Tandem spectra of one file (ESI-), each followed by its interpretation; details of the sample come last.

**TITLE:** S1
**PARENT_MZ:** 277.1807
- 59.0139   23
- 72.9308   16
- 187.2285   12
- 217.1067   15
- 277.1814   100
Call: Ion formula C17H25O3-; adduct and structure open. RT 19.9 min. CE 30.

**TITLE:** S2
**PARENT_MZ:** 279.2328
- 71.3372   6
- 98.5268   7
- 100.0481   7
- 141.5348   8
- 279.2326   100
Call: Tentative composition C18H31O2-. Possibly formed in the source. RT 19.9 min. CE 30.

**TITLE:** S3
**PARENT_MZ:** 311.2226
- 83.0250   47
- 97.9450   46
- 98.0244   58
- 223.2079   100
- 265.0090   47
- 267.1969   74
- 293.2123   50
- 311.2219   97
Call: Ion formula C18H31O4-; adduct and structure open. This scan alone may not settle the call. The spectrum may be mixed. RT 19.9 min. CE 30.

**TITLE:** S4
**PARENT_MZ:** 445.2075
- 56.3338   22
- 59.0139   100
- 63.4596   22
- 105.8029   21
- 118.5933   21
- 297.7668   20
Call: Tentative composition C21H33O10-. This scan alone may not settle the call. Some main peaks are unassigned, so the spectrum may be mixed. The spectrum may be mixed. RT 19.9 min. CE 30.

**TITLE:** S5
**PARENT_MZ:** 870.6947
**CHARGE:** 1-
- 281.2486   100 (C18H33O2-)
- 282.2533   7
- 409.4060   28 (C27H53O2-)
- 410.4076   6
- 606.4549   5
- 870.6985   14 (C50H97NO8P- precursor)
Call: Likely formula C50H98NO8P ([M-H]-, ion C50H97NO8P-). Estimated probability 0.96. RT 19.9 min. CE 30.

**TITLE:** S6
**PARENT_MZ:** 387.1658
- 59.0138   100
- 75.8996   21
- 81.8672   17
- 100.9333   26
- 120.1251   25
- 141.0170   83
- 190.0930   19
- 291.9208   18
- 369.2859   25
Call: Tentative composition C18H27O9-. This scan alone may not settle the call. Some main peaks are unassigned, so the spectrum may be mixed. The spectrum may be mixed. RT 19.9 min. CE 30.

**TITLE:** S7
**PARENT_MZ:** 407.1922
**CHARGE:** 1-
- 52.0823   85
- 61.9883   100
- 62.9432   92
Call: Ion formula C18H31O10-; adduct and structure open. Another ion of the same compound would help confirm this. Some main peaks are unassigned, so the spectrum may be mixed. RT 19.9 min. CE 30.

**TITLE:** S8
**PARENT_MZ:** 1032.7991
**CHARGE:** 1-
- 283.2648   52 (C18H35O2-)
- 303.2329   100 (C20H31O2-)
- 504.8539   11
- 901.9055   14
- 1032.8052   56 (C61H111NO9P- precursor)
Call: Likely formula C61H112NO9P ([M-H]-, ion C61H111NO9P-). Estimated probability 0.71. RT 19.9 min. CE 30.
Ranked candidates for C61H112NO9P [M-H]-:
  0.29 CCCCCC=CCC=CCC=CCC=CCCCC(=O)OC(COC(=O)CCCCCCCCCCCCCCCCC)COP(=O)(O)OCCNC(=O)CCCCCCCCCCCCCCCCC
  0.07 CCC=CCC=CCC=CCC=CCCCCCCC(=O)OC(COC(=O)CCCCCCCCCCCCCCCCC)COP(=O)(O)OCCNC(=O)CCCCCCCCCCCCCCCCC
  0.04 CCC=CCC=CCC=CCC=CCCCCCCC(=O)OCC(COP(=O)(O)OCCNC(=O)CCCCCCCCC)OC(=O)CCCCCCCCCCCCCCCCCCCCCCCCC
  0.03 CCC=CCC=CCC=CCC=CCCCCCCC(=O)OCC(COP(=O)(O)OCCNC(=O)CCCCC)OC(=O)CCCCCCCCCCCCCCCCCCCCCCCCCCCCC
  0.03 CCC=CCC=CCC=CCC=CCCCCCCC(=O)OCC(COP(=O)(O)OCCNC(=O)CCCCCCC)OC(=O)CCCCCCCCCCCCCCCCCCCCCCCCCCC
  0.54 none of these

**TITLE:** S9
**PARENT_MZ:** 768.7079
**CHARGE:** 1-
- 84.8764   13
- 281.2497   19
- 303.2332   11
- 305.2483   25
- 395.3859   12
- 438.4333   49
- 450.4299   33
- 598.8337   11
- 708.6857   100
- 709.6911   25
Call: Tentatively the lipid Cer 45:0;O3 (C45H91NO4, [M+CH3COO]-). RT 19.9 min. CE 30.

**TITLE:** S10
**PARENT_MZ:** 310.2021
- 86.0234   31
- 96.7355   30
- 98.0249   100 (C4H4NO2-)
- 120.0954   29 (C9H12-•)
- 155.5698   31
Call: Tentative composition C17H28NO4-. Estimated probability 0.85. RT 19.9 min. CE 30.

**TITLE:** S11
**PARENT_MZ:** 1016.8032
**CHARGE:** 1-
- 257.2281   22 (C19H29-)
- 290.8272   6
- 301.2172   100 (C20H29O2-)
- 302.2224   8
- 404.1863   6 (C25H26NO4-)
- 714.5764   11
- 732.5923   13 (C41H83NO7P-)
- 1016.8110   45 (C61H111NO8P- precursor)
Call: Likely formula C61H112NO8P ([M-H]-, ion C61H111NO8P-). Estimated probability 0.90. RT 19.9 min. CE 30.

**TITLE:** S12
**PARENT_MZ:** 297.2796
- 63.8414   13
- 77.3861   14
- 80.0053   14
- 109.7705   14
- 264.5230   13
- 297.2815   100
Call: Tentative composition C19H37O2-. This scan alone may not settle the call. The spectrum may be mixed. RT 19.9 min. CE 30.

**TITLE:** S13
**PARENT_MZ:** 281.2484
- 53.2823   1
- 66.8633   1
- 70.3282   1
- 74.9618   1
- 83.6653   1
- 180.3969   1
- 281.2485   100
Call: Tentative composition C18H33O2-. Possibly formed in the source. RT 19.9 min. CE 30.

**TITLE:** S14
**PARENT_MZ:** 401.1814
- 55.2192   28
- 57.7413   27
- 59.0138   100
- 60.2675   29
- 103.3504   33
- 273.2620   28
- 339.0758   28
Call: Tentative composition C19H29O9-. Some main peaks are unassigned, so the spectrum may be mixed. The spectrum may be mixed. RT 19.9 min. CE 30.

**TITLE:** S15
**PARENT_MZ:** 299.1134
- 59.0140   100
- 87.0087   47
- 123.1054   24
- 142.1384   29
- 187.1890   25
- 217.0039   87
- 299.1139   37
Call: Tentative composition C14H19O7-. This scan alone may not settle the call. The spectrum may be mixed. RT 19.9 min. CE 30.

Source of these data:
Species: Caenorhabditis elegans
Mass spectrometer: Thermo Orbitrap ID-X Tribrid
Medium: NGM plates with OP50, 51 mM NaCl
Method: negative mode lipidomics, C18
Time: day 1 adult
Material: whole worms (day 1 adults)
Genotype: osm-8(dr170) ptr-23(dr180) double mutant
This injection: sample source: C.Elegans tissue
Title: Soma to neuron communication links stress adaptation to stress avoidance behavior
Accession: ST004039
